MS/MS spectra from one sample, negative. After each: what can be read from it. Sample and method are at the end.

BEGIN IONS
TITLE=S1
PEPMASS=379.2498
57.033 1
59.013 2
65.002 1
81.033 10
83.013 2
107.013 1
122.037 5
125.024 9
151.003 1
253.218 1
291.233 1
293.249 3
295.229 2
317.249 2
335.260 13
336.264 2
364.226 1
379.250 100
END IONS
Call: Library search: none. Formula: undetermined. Mass differences fit CO2 to 335.260, C3H2O3 to 293.249. Fragments with one fitting formula: 122.037 C5H4N3O-. Energy setting: 27.5.

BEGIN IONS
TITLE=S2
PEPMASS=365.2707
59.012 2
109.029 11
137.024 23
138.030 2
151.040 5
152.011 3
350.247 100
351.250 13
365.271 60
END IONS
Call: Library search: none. Candidate ion formulas, none certain: C22H37O4- 0.21. Energy setting: 27.5.

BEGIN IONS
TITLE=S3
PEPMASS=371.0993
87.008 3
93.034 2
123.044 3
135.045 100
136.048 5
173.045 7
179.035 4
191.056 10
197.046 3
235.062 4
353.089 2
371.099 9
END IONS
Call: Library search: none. Candidate ion formulas, none certain: C17H15N4O6- 0.18. Energy setting: 27.5.

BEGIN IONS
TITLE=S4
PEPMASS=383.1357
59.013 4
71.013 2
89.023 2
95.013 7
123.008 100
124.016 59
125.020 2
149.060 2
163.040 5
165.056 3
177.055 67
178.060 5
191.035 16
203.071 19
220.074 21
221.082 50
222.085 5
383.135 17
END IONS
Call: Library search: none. Formula: undetermined. Mass differences fit C6H10O5 to 221.082, C6H12O6 to 203.071. Energy setting: 27.5.

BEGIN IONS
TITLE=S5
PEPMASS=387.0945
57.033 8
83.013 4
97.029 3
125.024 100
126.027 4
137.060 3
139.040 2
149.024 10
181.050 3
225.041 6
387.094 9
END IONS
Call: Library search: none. Candidate ion formulas, none certain: C17H15N4O7- 0.35. Energy setting: 27.5.

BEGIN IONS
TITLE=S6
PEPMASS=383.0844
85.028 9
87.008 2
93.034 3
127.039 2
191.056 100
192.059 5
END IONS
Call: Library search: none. Candidate ion formulas, none certain: C14H15N4O9- 0.41. Energy setting: 27.5.

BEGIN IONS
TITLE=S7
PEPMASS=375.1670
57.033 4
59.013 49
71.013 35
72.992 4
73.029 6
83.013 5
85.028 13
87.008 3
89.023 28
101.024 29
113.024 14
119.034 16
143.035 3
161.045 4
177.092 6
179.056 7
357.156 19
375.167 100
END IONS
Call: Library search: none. Candidate ion formulas, none certain: C18H23N4O5- 0.59. Top candidate: [M-H]- of C18H24N4O5. Under C18H23N4O5-: assigned ions: 357.156 C18H21N4O4-, 177.092 C11H13O2-, 143.035 C6H7O4-. Mass differences fit H2O to 357.156. Energy setting: 27.5.

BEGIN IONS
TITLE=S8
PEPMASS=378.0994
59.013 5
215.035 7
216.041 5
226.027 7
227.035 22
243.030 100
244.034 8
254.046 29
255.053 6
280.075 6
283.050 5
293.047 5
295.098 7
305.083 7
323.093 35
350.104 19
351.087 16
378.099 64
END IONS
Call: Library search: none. Candidate ion formulas, none certain: C21H16NO6- 0.36. Mass differences fit CO to 350.104. Energy setting: 27.5.

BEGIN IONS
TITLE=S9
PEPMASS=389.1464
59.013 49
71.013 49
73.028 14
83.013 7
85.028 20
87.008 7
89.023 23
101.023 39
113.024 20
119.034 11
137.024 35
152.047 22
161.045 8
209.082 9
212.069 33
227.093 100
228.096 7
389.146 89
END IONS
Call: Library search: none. Candidate ion formulas, none certain: C18H21N4O6- 0.22. Energy setting: 27.5.

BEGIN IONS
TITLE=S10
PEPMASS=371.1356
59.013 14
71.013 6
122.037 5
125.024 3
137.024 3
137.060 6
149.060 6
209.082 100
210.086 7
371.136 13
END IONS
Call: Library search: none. Formula: undetermined. Mass differences fit C6H10O5 to 209.082. Fragments with one fitting formula: 122.037 C5H4N3O-. Energy setting: 27.5.

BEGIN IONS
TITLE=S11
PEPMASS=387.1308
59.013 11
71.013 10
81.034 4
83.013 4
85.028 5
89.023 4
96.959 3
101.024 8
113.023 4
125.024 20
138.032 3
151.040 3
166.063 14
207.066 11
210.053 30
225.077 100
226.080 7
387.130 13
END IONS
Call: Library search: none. Candidate ion formulas, none certain: C18H19N4O6- 0.14. Energy setting: 27.5.

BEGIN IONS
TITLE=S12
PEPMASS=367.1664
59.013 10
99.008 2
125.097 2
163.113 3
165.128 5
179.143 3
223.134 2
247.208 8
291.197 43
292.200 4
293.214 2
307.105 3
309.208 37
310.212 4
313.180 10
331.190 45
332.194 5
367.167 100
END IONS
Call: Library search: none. Formula: undetermined. Mass differences fit HCl to 331.190. Fragments with one fitting formula: 163.113 C11H15O-. Energy setting: 27.5.

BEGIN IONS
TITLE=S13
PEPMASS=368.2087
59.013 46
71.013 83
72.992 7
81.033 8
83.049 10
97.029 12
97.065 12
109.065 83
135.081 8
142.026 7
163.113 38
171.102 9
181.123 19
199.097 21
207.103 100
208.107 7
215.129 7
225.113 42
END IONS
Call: Tentative composition C19H30NO6-. Energy setting: 27.5.

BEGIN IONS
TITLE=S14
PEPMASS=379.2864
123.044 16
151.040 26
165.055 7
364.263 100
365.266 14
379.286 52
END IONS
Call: Tentative composition C23H39O4-. (p = 0.71). Energy setting: 27.5.
Assigned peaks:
379.286 C23H39O4- precursor
364.263 C22H36O4-•
165.055 C9H9O3-
151.040 C8H7O3-
123.044 C7H7O2-

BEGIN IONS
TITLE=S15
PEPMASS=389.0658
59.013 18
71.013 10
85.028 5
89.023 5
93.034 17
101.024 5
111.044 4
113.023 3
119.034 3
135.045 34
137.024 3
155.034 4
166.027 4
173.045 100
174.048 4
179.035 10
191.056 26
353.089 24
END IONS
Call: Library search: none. Candidate ion formulas, none certain: C17H14ClN4O5- 0.12. Mass differences fit HCl to 353.089. Energy setting: 27.5.

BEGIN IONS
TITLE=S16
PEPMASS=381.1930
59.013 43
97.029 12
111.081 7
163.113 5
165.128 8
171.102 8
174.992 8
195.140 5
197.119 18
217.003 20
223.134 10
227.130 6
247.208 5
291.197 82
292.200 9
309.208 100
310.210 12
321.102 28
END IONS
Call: Likely formula C20H30O7 ([M-H]-, ion C20H29O7-). (p = 0.88). Energy setting: 27.5.
Assigned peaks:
309.208 C18H29O4- (C2O3 lost)
291.197 C18H27O3- (C2H2O4 lost)
247.208 C17H27O- (C3H2O6 lost)
227.130 C12H19O4- (C8H10O3 lost)
223.134 C13H19O3- (C7H10O4 lost)
197.119 C11H17O3- (C9H12O4 lost)
195.140 C12H19O2- (C8H10O5 lost)
163.113 C11H15O-

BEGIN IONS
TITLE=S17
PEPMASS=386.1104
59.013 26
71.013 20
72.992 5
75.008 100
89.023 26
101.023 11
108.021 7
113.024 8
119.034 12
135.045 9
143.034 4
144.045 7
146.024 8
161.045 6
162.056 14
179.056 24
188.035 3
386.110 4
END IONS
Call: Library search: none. Candidate ion formulas, none certain: C17H16N5O6- 0.15. Fragments with one fitting formula: 108.021 C4H2N3O-. Energy setting: 27.5.

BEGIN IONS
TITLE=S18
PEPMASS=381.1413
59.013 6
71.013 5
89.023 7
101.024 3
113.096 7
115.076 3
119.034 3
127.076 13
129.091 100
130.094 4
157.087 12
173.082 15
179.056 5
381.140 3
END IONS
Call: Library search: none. Candidate ion formulas, none certain: C16H21N4O7- 0.13. Energy setting: 27.5.

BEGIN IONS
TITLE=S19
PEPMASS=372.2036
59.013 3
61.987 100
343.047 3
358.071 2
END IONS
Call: Tentative composition C18H30NO7-. Energy setting: 27.5.

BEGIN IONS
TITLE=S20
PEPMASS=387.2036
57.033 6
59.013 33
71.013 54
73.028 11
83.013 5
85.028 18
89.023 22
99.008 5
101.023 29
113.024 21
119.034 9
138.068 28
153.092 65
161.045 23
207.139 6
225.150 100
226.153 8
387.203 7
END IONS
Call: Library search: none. Candidate ion formulas, none certain: C20H27N4O4- 0.45. Fragments with one fitting formula: 138.068 C6H8N3O-. Energy setting: 27.5.

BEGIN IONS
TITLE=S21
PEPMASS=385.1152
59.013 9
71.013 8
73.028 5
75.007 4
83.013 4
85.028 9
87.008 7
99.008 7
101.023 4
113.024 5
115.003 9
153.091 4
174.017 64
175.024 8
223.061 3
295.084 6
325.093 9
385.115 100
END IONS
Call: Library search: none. Candidate ion formulas, none certain: C18H17N4O6- 0.28. Energy setting: 27.5.

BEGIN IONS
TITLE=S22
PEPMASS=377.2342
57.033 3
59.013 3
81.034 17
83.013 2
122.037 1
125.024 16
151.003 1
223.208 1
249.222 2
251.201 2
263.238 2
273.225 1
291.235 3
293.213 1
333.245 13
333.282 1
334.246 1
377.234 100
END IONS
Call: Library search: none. Formula: undetermined. Mass differences fit CO2 to 333.245, C3H2O3 to 291.235. Fragments with one fitting formula: 122.037 C5H4N3O-. Energy setting: 27.5.

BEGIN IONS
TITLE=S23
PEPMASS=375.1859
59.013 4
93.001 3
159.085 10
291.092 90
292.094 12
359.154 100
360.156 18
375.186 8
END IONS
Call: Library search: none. Candidate ion formulas, none certain: C19H27N4O2S- 0.18. Energy setting: 27.5.

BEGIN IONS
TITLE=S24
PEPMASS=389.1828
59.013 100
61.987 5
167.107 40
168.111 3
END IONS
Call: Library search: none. Candidate ion formulas, none certain: C19H25N4O5- 0.20. Energy setting: 27.5.

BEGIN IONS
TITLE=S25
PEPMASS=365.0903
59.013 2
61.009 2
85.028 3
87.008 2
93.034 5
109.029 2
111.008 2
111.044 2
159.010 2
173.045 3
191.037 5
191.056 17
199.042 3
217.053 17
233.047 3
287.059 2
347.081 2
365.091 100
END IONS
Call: Likely metal adduct ion. (p = 0.51). Energy setting: 27.5.

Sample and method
Source given for the study: Macadamia ternifolia
Instrument: Q Exactive
Project: Reference metabolome of Macadamia ternifolia, several tissues, redundant spectra removed
